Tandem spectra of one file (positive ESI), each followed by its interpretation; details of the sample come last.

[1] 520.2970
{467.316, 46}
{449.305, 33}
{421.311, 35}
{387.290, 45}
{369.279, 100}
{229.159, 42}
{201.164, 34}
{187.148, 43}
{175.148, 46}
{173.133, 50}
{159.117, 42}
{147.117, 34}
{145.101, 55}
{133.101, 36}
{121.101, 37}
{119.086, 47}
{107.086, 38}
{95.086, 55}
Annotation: Small ions: 173.133 C13H17+, 159.117 C12H15+, 147.117 C11H15+, 145.101 C11H13+, 119.086 C9H11+, 107.086 C8H11+, 95.086 C7H11+. No confident formula. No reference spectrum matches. Retention 238 s.

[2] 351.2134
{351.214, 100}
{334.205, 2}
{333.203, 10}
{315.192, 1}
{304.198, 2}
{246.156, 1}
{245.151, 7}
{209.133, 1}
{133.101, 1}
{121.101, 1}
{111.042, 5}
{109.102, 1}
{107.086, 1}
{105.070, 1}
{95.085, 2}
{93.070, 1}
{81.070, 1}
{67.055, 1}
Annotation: Neutral losses: H2O to 333.203, 2 H2O to 315.192. C18H32NaO5+; most likely C18H32O5 as [M+Na]+. No structure assigned. Retention 233 s.

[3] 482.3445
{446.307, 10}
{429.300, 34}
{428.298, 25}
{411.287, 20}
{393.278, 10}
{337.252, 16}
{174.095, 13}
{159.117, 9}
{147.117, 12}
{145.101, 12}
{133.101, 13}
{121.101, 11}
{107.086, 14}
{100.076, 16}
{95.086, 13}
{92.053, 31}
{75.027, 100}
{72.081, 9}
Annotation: C27H48NO6+; most likely C27H44O6 as [M+NH4]+. No structure assigned. Class: Steroids and steroid derivatives. This scan alone may not settle the call. Retention 245 s.

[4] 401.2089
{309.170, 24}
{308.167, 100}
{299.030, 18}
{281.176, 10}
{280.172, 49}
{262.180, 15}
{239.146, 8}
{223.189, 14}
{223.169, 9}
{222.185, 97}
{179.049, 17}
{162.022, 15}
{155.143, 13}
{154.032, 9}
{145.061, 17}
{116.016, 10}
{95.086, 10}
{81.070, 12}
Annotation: C19H33N2O5S+; most likely C19H32N2O5S as [M+H]+. No structure assigned. Class: Carboxylic acids and derivatives. Retention 246 s.

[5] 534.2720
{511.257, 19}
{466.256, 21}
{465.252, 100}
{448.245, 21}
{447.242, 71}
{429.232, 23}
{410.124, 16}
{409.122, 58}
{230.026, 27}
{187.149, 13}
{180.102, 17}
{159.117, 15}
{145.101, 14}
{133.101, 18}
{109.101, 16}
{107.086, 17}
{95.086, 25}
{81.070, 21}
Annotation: Small ions: 159.117 C12H15+, 145.101 C11H13+, 109.101 C8H13+, 107.086 C8H11+, 95.086 C7H11+, 81.070 C6H9+. No confident formula. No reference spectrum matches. Retention 236 s.

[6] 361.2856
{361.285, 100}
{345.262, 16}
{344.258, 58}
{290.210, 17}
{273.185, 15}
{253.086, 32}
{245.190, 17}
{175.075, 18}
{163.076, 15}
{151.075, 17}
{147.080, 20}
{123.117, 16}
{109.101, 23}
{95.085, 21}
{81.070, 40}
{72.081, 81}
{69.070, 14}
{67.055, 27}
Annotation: Neutral losses: NH3 to 344.258. C22H37N2O2+; most likely C22H36N2O2 as [M+H]+. No structure assigned. Retention 238 s.

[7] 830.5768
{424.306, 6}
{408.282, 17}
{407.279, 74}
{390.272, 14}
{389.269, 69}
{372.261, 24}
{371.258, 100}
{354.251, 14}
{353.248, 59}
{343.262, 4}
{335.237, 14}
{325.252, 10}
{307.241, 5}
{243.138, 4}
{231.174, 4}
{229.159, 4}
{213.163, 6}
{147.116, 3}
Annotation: Tentatively 3-alpha-7-beta-12-keto, CC(CCC(=O)O)C1CCC2C3C(O)CC4CC(O)CCC4(C)C3CC(=O)C12C (C24H38O5, [2M+NH4]+). Class: Steroids and steroid derivatives. Another ion of the same compound would help confirm this. Retention 242 s.

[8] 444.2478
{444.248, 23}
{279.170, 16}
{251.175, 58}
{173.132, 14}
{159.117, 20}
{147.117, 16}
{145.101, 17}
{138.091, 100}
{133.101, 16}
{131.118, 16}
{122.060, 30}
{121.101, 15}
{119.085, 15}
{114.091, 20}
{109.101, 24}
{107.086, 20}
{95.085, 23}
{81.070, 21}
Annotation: Small ions: 159.117 C12H15+, 145.101 C11H13+, 122.060 C7H8NO+, 114.091 C6H12NO+, 109.101 C8H13+, 107.086 C8H11+, 95.085 C7H11+, 81.070 C6H9+. Candidate ion formulas, none certain: C24H34N3O5+ (score 0.10, explains 96%). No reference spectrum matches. Retention 247 s.

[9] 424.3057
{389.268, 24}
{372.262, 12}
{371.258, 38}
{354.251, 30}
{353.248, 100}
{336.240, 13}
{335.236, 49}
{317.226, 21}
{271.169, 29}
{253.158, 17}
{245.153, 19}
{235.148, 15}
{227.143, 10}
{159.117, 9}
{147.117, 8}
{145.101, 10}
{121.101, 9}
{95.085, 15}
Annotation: Neutral losses: H2O + NH3 to 389.268. Tentatively 7-Ketodeoxycholic acid, CC(CCC(=O)O)C1CCC2C3C(=O)CC4CC(O)CCC4(C)C3CC(O)C12C (C24H38O5, [M+NH4]+). Class: Steroids and steroid derivatives. Retention 239 s.
Structure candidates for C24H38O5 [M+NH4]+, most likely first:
66% 7-Ketodeoxycholic acid, CC(CCC(=O)O)C1CCC2C3C(=O)CC4CC(O)CCC4(C)C3CC(O)C12C
34% not listed

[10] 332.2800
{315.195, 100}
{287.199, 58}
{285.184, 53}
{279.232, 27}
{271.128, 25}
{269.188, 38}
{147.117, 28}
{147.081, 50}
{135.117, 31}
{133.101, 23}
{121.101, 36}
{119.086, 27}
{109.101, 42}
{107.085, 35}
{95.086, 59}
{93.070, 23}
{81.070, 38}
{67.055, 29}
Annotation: Best ion formula, uncertain: C18H38NO4+. Retention 244 s.

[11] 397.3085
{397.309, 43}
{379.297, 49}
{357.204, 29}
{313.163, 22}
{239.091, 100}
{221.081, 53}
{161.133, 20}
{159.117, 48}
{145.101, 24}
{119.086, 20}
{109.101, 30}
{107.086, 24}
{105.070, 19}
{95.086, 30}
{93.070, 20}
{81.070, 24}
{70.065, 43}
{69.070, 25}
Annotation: Small ions: 159.117 C12H15+, 145.101 C11H13+, 109.101 C8H13+, 107.086 C8H11+, 95.086 C7H11+, 81.070 C6H9+, 70.065 C4H8N+, 69.070 C5H9+. Possible markers: 70.065 (proline immonium). No confident formula. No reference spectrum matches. Retention 248 s.

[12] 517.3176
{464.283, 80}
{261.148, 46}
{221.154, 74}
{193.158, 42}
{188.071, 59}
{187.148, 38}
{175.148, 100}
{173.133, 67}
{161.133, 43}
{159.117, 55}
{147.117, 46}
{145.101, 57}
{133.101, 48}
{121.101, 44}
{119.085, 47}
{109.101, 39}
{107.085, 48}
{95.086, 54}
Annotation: C30H45O7+; most likely C30H44O7 as [M+H]+. No structure assigned. Class: Prenol lipids. Retention 235 s.

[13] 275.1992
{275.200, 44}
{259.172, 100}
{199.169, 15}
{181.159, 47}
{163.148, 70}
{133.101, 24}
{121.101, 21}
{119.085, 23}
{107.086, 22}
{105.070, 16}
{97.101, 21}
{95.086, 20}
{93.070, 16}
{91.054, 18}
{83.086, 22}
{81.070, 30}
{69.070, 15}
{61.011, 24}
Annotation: The ion is C18H27O2+. Retention 248 s.

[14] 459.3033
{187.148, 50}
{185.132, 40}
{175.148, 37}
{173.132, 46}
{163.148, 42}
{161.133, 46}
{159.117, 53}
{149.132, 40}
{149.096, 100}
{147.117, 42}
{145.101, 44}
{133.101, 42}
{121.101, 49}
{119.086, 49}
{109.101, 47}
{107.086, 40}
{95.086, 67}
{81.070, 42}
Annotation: Small ions: 173.132 C13H17+, 161.133 C12H17+, 159.117 C12H15+, 149.096 C10H13O+, 145.101 C11H13+, 119.086 C9H11+, 109.101 C8H13+, 95.086 C7H11+. Candidate ion formulas, none certain: C27H43N2O2S+ (score 0.11, explains 100%). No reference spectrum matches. Retention 240 s.

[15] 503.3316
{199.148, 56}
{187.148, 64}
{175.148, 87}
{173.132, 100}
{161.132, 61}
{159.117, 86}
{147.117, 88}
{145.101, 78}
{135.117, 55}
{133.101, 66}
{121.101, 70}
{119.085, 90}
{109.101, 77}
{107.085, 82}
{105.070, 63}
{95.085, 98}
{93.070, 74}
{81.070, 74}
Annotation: Small ions: 173.132 C13H17+, 159.117 C12H15+, 147.117 C11H15+, 145.101 C11H13+, 119.085 C9H11+, 109.101 C8H13+, 107.085 C8H11+, 95.085 C7H11+. Candidate ion formulas, none certain: C25H47N2O8+ (score 0.65, explains 100%). If right, neutral C25H46N2O8, [M+H]+. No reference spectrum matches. Retention 250 s.

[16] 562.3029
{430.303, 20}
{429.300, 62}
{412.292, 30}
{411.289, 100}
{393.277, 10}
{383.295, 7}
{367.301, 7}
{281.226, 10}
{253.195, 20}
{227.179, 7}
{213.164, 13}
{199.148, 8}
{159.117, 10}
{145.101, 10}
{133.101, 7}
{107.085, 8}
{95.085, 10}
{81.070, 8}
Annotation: C27H48NO9S+; most likely C27H44O9S as [M+NH4]+. No structure assigned. Retention 243 s.

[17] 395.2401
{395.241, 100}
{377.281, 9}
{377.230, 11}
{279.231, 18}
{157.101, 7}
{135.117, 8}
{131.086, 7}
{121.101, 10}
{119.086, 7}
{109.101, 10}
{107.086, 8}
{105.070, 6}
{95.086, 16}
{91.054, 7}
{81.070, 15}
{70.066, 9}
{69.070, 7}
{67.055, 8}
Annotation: Neutral losses: H2O to 377.230. Small ions: 157.101 C12H13+, 135.117 C10H15+, 109.101 C8H13+, 107.086 C8H11+, 95.086 C7H11+, 81.070 C6H9+, 70.066 C4H8N+, 67.055 C5H7+. Possible markers: 70.066 (proline immonium). No confident formula. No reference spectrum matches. Retention 237 s.

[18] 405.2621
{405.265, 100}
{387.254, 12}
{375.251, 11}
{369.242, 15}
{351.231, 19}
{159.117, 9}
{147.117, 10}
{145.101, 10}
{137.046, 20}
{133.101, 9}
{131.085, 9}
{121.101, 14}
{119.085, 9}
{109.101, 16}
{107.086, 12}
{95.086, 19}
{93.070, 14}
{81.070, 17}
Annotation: Neutral losses: CH2O to 375.251, 2 H2O to 369.242, 3 H2O to 351.231. Small ions: 159.117 C12H15+, 147.117 C11H15+, 145.101 C11H13+, 109.101 C8H13+, 107.086 C8H11+, 95.086 C7H11+, 93.070 C7H9+, 81.070 C6H9+. No confident formula. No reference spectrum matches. Retention 247 s.

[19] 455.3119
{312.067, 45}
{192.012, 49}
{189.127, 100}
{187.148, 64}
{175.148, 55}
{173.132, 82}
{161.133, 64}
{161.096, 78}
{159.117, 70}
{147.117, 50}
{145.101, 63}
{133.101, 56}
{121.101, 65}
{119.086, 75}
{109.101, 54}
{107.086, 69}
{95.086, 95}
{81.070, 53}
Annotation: Small ions: 173.132 C13H17+, 161.133 C12H17+, 159.117 C12H15+, 145.101 C11H13+, 119.086 C9H11+, 109.101 C8H13+, 107.086 C8H11+, 95.086 C7H11+. Candidate ion formulas, none certain: C24H43N2O6+ (score 0.81, explains 91%). If right, neutral C24H42N2O6, [M+H]+. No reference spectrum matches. Retention 236 s.

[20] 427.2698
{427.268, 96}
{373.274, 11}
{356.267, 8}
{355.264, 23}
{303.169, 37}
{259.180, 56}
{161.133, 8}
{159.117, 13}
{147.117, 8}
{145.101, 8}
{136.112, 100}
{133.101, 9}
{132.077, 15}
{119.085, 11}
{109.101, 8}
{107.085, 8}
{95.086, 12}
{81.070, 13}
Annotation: Best ion formula, uncertain: C23H39O7+. Another ion of the same compound would help confirm this. Some main peaks are unassigned, so the spectrum may be mixed. Retention 237 s.

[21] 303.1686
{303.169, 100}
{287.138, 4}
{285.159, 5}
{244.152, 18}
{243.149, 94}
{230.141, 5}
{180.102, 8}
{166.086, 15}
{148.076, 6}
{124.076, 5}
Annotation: [M+H]+ of C17H22N2O3; a weak lead is CCC1=C(C)C(=O)NC1=Cc1[nH]c(C)c(CCC(=O)O)c1C or something close to it. Class: Tetrapyrroles and derivatives. Retention 235 s.
Structure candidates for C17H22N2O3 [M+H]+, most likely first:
20% CCC1=C(C)C(=O)NC1=Cc1[nH]c(C)c(CCC(=O)O)c1C
4% CCC1=C(CC)C(=Cc2[nH]cc(CCC(=O)O)c2C)NC1=O
3% CCC1=C(C)C(=O)NC1=Cc1cc(C)c(CCCC(=O)O)[nH]1
73% not listed

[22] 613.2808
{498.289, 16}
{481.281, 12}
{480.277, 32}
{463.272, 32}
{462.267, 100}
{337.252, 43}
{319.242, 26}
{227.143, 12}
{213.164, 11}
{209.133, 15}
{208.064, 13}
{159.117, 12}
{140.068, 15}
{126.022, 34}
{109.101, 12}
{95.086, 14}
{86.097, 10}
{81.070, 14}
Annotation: [M+NH4]+ of C26H45NO10S2; a weak lead is 3-Sulfocholyltaurine, CC(CCC(=O)NCCS(=O)(=O)O)C1CCC2C3C(O)CC4CC(OS(=O)(=O)O)CCC4(C)C3CC(O)C12C or something close to it. Class: Steroids and steroid derivatives. Retention 247 s.
Structure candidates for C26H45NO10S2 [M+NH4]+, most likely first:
28% 3-Sulfocholyltaurine, CC(CCC(=O)NCCS(=O)(=O)O)C1CCC2C3C(O)CC4CC(OS(=O)(=O)O)CCC4(C)C3CC(O)C12C
14% CC(CCC(=O)NCCS(=O)(=O)O)C1CCC2C3C(OS(=O)(=O)O)CC4CC(O)CCC4(C)C3CC(O)C12C
3% CC(CCC(=O)NCCS(=O)(=O)O)C1CCC2C3C(O)CC4CC(O)CCC4(C)C3CC(OS(=O)(=O)O)C12C (in silico)
55% not listed

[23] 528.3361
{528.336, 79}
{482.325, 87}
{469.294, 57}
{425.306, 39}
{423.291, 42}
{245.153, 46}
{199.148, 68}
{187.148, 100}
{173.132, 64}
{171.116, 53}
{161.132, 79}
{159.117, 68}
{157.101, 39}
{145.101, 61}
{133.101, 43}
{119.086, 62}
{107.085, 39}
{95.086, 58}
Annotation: Best ion formula, uncertain: C28H50NO6S+. Class: Steroids and steroid derivatives. Retention 247 s.

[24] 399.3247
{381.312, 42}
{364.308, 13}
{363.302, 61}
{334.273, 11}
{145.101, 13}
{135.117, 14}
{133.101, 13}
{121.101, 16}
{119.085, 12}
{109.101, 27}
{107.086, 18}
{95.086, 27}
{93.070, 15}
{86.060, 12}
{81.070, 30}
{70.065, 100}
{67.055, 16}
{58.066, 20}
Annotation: Small ions: 109.101 C8H13+, 107.086 C8H11+, 95.086 C7H11+, 93.070 C7H9+, 81.070 C6H9+, 70.065 C4H8N+, 67.055 C5H7+, 58.066 C3H8N+. Possible markers: 70.065 (proline immonium). No confident formula. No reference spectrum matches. Retention 232 s.

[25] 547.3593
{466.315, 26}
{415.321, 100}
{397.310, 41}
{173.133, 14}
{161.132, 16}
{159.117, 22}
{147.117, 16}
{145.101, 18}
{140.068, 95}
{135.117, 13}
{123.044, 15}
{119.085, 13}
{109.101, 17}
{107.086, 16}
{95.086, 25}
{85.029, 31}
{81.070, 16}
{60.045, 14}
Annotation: Small ions: 161.132 C12H17+, 159.117 C12H15+, 147.117 C11H15+, 145.101 C11H13+, 109.101 C8H13+, 107.086 C8H11+, 95.086 C7H11+, 85.029 C4H5O2+. No confident formula. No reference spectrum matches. Retention 245 s.

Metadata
Sample origin: Mus musculus
Mass spectrometer: Q Exactive
Study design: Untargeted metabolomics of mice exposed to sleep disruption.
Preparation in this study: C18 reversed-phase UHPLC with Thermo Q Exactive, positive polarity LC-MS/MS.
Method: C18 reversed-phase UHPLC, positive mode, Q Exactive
Strain: C57BL/6N
Treatment: sleep disruption (group not specified)
Project: ONR MouseStudy
